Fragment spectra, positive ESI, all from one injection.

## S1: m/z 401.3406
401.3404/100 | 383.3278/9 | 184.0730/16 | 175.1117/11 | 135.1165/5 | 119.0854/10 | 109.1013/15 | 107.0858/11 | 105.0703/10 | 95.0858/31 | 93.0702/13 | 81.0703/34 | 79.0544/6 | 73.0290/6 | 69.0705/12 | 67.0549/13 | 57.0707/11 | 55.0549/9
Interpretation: Fragments with one fitting formula: 135.1165 C10H15+, 119.0854 C9H11+, 109.1013 C8H13+, 107.0858 C8H11+, 105.0703 C8H9+, 95.0858 C7H11+, 93.0702 C7H9+, 81.0703 C6H9+, 79.0544 C6H7+, 73.0290 C3H5O2+, 69.0705 C5H9+, 67.0549 C5H7+, 57.0707 C4H9+, 55.0549 C4H7+. It comes off at 4.9 min.

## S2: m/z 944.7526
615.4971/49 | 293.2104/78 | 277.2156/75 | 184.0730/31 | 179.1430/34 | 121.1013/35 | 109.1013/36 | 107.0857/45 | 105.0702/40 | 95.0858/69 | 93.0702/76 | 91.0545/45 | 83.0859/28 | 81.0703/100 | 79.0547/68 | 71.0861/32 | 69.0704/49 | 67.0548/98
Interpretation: Fragments with one fitting formula: 121.1013 C9H13+, 109.1013 C8H13+, 107.0857 C8H11+, 105.0702 C8H9+, 95.0858 C7H11+, 93.0702 C7H9+, 91.0545 C7H7+, 83.0859 C6H11+, 81.0703 C6H9+, 79.0547 C6H7+, 71.0861 C5H11+, 69.0704 C5H9+, 67.0548 C5H7+. It comes off at 4.5 min.

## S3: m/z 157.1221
157.1218/30 precursor | 139.1116/39 C9H15O+ (loss of H2O) | 131.0856/25 | 129.0699/34 | 117.0699/23 | 115.9642/37 | 102.0916/100 | 97.1015/30 C7H13+ (loss of C2H4O2) | 97.0651/35 C6H9O+ (loss of C3H8O) | 95.0858/43 C7H11+ (loss of C2H6O2) | 93.0702/37 C7H9+ (loss of C2H8O2) | 83.0496/50 C5H7O+ (loss of C4H10O) | 81.0703/24 C6H9+ (loss of C3H8O2) | 79.0547/27 C6H7+ (loss of C3H10O2) | 69.0704/96 C5H9+ (loss of C4H8O2) | 67.0548/59 C5H7+ (loss of C4H10O2) | 57.0706/45 C4H9+ (loss of C5H8O2) | 55.0550/57 C4H7+ (loss of C5H10O2)
Interpretation: Ion C9H17O2+, likely [M+H]+ of C9H16O2; structure open. Estimated probability 0.92. It comes off at 2.6 min.

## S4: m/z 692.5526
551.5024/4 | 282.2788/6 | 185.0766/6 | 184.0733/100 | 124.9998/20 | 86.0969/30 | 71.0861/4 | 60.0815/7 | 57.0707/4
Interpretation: Fragments with one fitting formula: 86.0969 C5H12N+, 60.0815 C3H10N+. It comes off at 3.9 min.

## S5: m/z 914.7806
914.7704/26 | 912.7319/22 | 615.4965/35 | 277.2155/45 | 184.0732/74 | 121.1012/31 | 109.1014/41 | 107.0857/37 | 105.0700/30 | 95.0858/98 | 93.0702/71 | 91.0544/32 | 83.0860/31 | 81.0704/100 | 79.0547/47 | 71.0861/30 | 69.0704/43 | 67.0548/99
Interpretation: Fragments with one fitting formula: 121.1012 C9H13+, 109.1014 C8H13+, 107.0857 C8H11+, 105.0700 C8H9+, 95.0858 C7H11+, 93.0702 C7H9+, 91.0544 C7H7+, 83.0860 C6H11+, 81.0704 C6H9+, 79.0547 C6H7+, 71.0861 C5H11+, 69.0704 C5H9+, 67.0548 C5H7+. It comes off at 5.4 min.

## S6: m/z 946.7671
629.4750/27 | 617.5125/34 | 293.2105/69 C18H29O3+ | 277.2158/25 C18H29O2+ | 184.0733/24 C9H12O4+• | 121.1012/32 C9H13+ | 109.1014/42 C8H13+ | 107.0858/35 C8H11+ | 105.0701/29 C8H9+ | 95.0859/76 C7H11+ | 93.0703/59 C7H9+ | 91.0545/35 C7H7+ | 83.0860/33 C6H11+ | 81.0704/98 C6H9+ | 79.0547/50 C6H7+ | 71.0861/31 C5H11+ | 69.0705/47 C5H9+ | 67.0548/100 C5H7+
Interpretation: Best ion formula, uncertain: C57H104NO9+. This ion alone may not settle the call. Estimated probability 0.79. It comes off at 4.6 min.

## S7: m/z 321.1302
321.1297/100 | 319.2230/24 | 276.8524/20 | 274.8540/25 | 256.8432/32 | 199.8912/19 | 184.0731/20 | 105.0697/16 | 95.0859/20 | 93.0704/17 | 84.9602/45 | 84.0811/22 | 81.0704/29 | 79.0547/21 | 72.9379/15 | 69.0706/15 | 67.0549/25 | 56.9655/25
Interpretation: Fragments with one fitting formula: 105.0697 C8H9+, 95.0859 C7H11+, 93.0704 C7H9+, 84.0811 C5H10N+, 81.0704 C6H9+, 79.0547 C6H7+, 69.0706 C5H9+, 67.0549 C5H7+. It comes off at 5.9 min.

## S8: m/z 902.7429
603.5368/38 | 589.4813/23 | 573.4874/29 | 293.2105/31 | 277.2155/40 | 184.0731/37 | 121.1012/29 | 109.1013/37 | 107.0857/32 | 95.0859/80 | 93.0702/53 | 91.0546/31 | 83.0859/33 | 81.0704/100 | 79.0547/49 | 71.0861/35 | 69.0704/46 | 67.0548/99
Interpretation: Fragments with one fitting formula: 121.1012 C9H13+, 109.1013 C8H13+, 107.0857 C8H11+, 95.0859 C7H11+, 93.0702 C7H9+, 91.0546 C7H7+, 83.0859 C6H11+, 81.0704 C6H9+, 79.0547 C6H7+, 71.0861 C5H11+, 69.0704 C5H9+, 67.0548 C5H7+. It comes off at 4.9 min.

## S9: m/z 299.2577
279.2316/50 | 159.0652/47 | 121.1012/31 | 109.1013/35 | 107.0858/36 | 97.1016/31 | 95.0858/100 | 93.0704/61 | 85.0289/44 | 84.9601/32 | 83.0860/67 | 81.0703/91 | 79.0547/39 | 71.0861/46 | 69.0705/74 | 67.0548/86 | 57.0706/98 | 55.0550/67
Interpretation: Fragments with one fitting formula: 109.1013 C8H13+, 97.1016 C7H13+, 95.0858 C7H11+, 93.0704 C7H9+, 85.0289 C4H5O2+, 83.0860 C6H11+, 81.0703 C6H9+, 79.0547 C6H7+, 71.0861 C5H11+, 69.0705 C5H9+, 67.0548 C5H7+, 57.0706 C4H9+, 55.0550 C4H7+. It comes off at 5.9 min.

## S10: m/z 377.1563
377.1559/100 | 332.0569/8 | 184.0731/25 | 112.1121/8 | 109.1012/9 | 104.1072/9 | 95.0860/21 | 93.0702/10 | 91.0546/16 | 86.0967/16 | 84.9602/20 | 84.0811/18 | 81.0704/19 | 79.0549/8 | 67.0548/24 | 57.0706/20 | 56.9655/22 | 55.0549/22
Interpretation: Fragments with one fitting formula: 112.1121 C7H14N+, 109.1012 C8H13+, 104.1072 C5H14NO+, 95.0860 C7H11+, 93.0702 C7H9+, 91.0546 C7H7+, 86.0967 C5H12N+, 84.0811 C5H10N+, 81.0704 C6H9+, 79.0549 C6H7+, 67.0548 C5H7+, 57.0706 C4H9+, 55.0549 C4H7+. It comes off at 5.9 min.

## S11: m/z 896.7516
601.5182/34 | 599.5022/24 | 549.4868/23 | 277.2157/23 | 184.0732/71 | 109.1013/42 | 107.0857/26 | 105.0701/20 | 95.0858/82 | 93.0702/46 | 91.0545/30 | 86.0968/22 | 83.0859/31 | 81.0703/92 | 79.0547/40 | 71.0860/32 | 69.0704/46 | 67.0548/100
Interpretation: Fragments with one fitting formula: 109.1013 C8H13+, 107.0857 C8H11+, 105.0701 C8H9+, 95.0858 C7H11+, 93.0702 C7H9+, 91.0545 C7H7+, 86.0968 C5H12N+, 83.0859 C6H11+, 81.0703 C6H9+, 79.0547 C6H7+, 71.0860 C5H11+, 69.0704 C5H9+, 67.0548 C5H7+. It comes off at 4.5 min.

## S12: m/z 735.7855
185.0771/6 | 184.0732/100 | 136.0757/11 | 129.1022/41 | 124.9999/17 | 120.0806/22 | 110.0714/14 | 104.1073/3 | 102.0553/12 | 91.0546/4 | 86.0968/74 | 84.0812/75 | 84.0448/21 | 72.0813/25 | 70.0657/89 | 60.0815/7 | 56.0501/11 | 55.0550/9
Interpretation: Fragments with one fitting formula: 120.0806 C8H10N+, 110.0714 C5H8N3+, 102.0553 C4H8NO2+, 86.0968 C5H12N+, 84.0812 C5H10N+, 84.0448 C4H6NO+, 72.0813 C4H10N+, 70.0657 C4H8N+, 60.0815 C3H10N+, 56.0501 C3H6N+, 55.0550 C4H7+. It comes off at 6.0 min.

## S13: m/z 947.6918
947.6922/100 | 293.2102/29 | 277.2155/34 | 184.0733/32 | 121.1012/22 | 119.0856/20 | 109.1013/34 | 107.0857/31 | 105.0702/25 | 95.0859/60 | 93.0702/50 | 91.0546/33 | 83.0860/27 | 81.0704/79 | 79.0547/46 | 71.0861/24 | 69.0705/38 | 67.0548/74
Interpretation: Fragments with one fitting formula: 121.1012 C9H13+, 119.0856 C9H11+, 109.1013 C8H13+, 107.0857 C8H11+, 105.0702 C8H9+, 95.0859 C7H11+, 93.0702 C7H9+, 91.0546 C7H7+, 83.0860 C6H11+, 81.0704 C6H9+, 79.0547 C6H7+, 71.0861 C5H11+, 69.0705 C5H9+, 67.0548 C5H7+. It comes off at 4.5 min.

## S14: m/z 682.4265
185.0768/5 | 184.0732/100 C5H15NO4P+ | 124.9999/23 C2H6O4P+ | 104.1073/4 C5H14NO+ | 98.9844/3 | 86.0968/34 C5H12N+ | 71.0736/3 | 60.0815/7 C3H10N+
Interpretation: Best ion formula, uncertain: C33H65NO11P+. This ion alone may not settle the call. Estimated probability 0.62. It comes off at 2.9 min.

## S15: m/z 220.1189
220.1191/54 precursor | 179.0923/92 C8H11N4O+ (loss of C2H3N) | 178.1082/65 | 177.1131/37 | 161.0820/46 C8H9N4+ (loss of C2H5NO) | 137.0819/100 C6H9N4+ (loss of C4H5NO) | 136.0866/59 C7H10N3+ (loss of C3H4N2O) | 112.0872/36 C5H10N3+ (loss of C5H4N2O) | 110.0715/59 C5H8N3+ (loss of C5H6N2O) | 109.0761/43 C6H9N2+ (loss of C4H5N3O) | 105.0703/40 | 95.0607/59 C5H7N2+ (loss of C5H7N3O) | 93.0701/44 C7H9+ (loss of C3H5N5O) | 81.0704/44 C6H9+ (loss of C4H5N5O) | 79.0547/45 C6H7+ (loss of C4H7N5O) | 68.0501/39 C4H6N+ (loss of C6H8N4O) | 67.0548/47 C5H7+ (loss of C5H7N5O) | 56.0501/44 C3H6N+ (loss of C7H8N4O)
Interpretation: Best ion formula, uncertain: C10H14N5O+. Estimated probability 0.64. It comes off at 4.9 min.

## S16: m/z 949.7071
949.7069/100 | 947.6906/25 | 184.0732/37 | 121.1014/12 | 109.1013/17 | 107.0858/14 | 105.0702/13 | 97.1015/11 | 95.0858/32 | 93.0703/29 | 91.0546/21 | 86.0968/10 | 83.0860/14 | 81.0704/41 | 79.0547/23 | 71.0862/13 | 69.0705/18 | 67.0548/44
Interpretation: Fragments with one fitting formula: 121.1014 C9H13+, 109.1013 C8H13+, 107.0858 C8H11+, 105.0702 C8H9+, 97.1015 C7H13+, 95.0858 C7H11+, 93.0703 C7H9+, 91.0546 C7H7+, 86.0968 C5H12N+, 83.0860 C6H11+, 81.0704 C6H9+, 79.0547 C6H7+, 71.0862 C5H11+, 69.0705 C5H9+, 67.0548 C5H7+. It comes off at 4.4 min.

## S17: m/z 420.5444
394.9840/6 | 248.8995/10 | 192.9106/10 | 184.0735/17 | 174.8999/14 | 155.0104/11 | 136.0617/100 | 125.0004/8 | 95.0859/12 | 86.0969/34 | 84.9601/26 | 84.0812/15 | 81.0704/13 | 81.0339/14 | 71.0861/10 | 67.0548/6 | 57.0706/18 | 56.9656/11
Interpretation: Fragments with one fitting formula: 95.0859 C7H11+, 86.0969 C5H12N+, 84.0812 C5H10N+, 81.0704 C6H9+, 81.0339 C5H5O+, 71.0861 C5H11+, 67.0548 C5H7+, 57.0706 C4H9+. It comes off at 6.0 min.

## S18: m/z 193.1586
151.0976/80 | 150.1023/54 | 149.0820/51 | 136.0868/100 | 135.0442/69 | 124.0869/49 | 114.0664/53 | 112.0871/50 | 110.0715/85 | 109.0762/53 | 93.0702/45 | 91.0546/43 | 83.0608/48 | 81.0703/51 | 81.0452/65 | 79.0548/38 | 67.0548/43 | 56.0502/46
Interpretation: Fragments with one fitting formula: 150.1023 C8H12N3+, 136.0868 C7H10N3+, 124.0869 C6H10N3+, 93.0702 C7H9+, 91.0546 C7H7+, 81.0703 C6H9+, 79.0548 C6H7+, 67.0548 C5H7+. It comes off at 5.3 min.

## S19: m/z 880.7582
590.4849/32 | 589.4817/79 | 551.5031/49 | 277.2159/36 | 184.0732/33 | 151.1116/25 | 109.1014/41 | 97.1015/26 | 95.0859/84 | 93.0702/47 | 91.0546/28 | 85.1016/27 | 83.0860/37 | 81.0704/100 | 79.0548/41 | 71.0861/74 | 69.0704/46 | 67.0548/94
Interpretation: Fragments with one fitting formula: 109.1014 C8H13+, 97.1015 C7H13+, 95.0859 C7H11+, 93.0702 C7H9+, 91.0546 C7H7+, 85.1016 C6H13+, 83.0860 C6H11+, 81.0704 C6H9+, 79.0548 C6H7+, 71.0861 C5H11+, 69.0704 C5H9+, 67.0548 C5H7+. It comes off at 5.4 min.

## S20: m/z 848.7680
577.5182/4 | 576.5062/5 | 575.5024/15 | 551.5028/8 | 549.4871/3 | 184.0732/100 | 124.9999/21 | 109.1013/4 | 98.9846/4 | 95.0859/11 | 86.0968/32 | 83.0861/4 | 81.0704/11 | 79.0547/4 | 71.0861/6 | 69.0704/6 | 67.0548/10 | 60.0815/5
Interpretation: Fragments with one fitting formula: 95.0859 C7H11+, 86.0968 C5H12N+, 81.0704 C6H9+, 71.0861 C5H11+, 69.0704 C5H9+, 67.0548 C5H7+, 60.0815 C3H10N+. It comes off at 5.5 min.

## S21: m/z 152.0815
152.0817/37 precursor | 124.0870/23 C6H10N3+ (loss of CO) | 122.0714/28 C6H8N3+ (loss of CH2O) | 112.0873/47 | 112.0180/30 | 111.0795/79 | 111.0205/65 | 110.0715/100 C5H8N3+ (loss of C2H2O) | 109.0764/20 C6H9N2+ (loss of HNCO) | 95.0607/25 C5H7N2+ (loss of C2H3NO) | 93.0703/21 | 89.0023/29 | 88.0046/53 | 83.0607/24 C4H7N2+ (loss of C3H3NO) | 83.0496/58 C5H7O+ (loss of C2H3N3) | 81.0703/20 C6H9+ (loss of CHN3O) | 69.0453/23 C3H5N2+ (loss of C4H5NO) | 68.0500/23 C4H6N+ (loss of C3H4N2O)
Interpretation: Best ion formula, uncertain: C7H10N3O+. Estimated probability 0.84. It comes off at 4.0 min.

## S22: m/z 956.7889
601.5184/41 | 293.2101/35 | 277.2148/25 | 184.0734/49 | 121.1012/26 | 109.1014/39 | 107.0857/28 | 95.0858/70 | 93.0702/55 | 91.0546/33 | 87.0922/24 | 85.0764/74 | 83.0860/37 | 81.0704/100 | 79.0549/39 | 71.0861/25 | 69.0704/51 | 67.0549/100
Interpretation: Fragments with one fitting formula: 121.1012 C9H13+, 109.1014 C8H13+, 107.0857 C8H11+, 95.0858 C7H11+, 93.0702 C7H9+, 91.0546 C7H7+, 87.0922 C4H11N2+, 85.0764 C4H9N2+, 83.0860 C6H11+, 81.0704 C6H9+, 79.0549 C6H7+, 71.0861 C5H11+, 69.0704 C5H9+, 67.0549 C5H7+. It comes off at 5.3 min.

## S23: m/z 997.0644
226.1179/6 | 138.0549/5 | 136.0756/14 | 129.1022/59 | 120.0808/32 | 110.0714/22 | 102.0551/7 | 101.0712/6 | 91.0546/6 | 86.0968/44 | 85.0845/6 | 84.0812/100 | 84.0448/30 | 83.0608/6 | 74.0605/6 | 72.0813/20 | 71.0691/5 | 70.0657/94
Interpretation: Fragments with one fitting formula: 120.0808 C8H10N+, 110.0714 C5H8N3+, 102.0551 C4H8NO2+, 101.0712 C4H9N2O+, 91.0546 C7H7+, 86.0968 C5H12N+, 84.0812 C5H10N+, 84.0448 C4H6NO+, 83.0608 C4H7N2+, 74.0605 C3H8NO+, 72.0813 C4H10N+, 70.0657 C4H8N+. It comes off at 6.0 min.

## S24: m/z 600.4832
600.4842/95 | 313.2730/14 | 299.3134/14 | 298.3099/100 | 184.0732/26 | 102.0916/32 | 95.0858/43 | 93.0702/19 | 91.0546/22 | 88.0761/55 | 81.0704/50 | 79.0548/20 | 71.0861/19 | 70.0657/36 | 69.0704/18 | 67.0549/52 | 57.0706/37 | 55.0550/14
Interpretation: Tentative formulas, best first: C34H66NO7+ (93% of fragment height). Under C34H66NO7+: peaks explained: 298.3099 C19H40NO+, 102.0916 C5H12NO+, 95.0858 C7H11+, 93.0702 C7H9+, 91.0546 C7H7+, 88.0761 C4H10NO+, 81.0704 C6H9+, 79.0548 C6H7+, 71.0861 C5H11+, 70.0657 C4H8N+, 69.0704 C5H9+, 67.0549 C5H7+, 57.0706 C4H9+, 55.0550 C4H7+. It comes off at 3.6 min.

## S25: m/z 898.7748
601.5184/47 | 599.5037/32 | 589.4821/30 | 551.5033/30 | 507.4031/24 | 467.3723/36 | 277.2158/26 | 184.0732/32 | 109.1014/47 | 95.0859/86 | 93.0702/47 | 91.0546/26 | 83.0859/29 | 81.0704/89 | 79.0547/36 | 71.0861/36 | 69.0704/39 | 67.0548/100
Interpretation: Fragments with one fitting formula: 109.1014 C8H13+, 95.0859 C7H11+, 93.0702 C7H9+, 91.0546 C7H7+, 83.0859 C6H11+, 81.0704 C6H9+, 79.0547 C6H7+, 71.0861 C5H11+, 69.0704 C5H9+, 67.0548 C5H7+. It comes off at 4.7 min.

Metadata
Source: Mus musculus
Mass spectrometer: Q Exactive
Sample metadata: treatment: carnitine; extract: methanol-water (1:1); material: heart slices; method: C8 column, positive mode, Q Exactive; latitude and longitude as deposited: 35.19 N, 97.44 W
Study: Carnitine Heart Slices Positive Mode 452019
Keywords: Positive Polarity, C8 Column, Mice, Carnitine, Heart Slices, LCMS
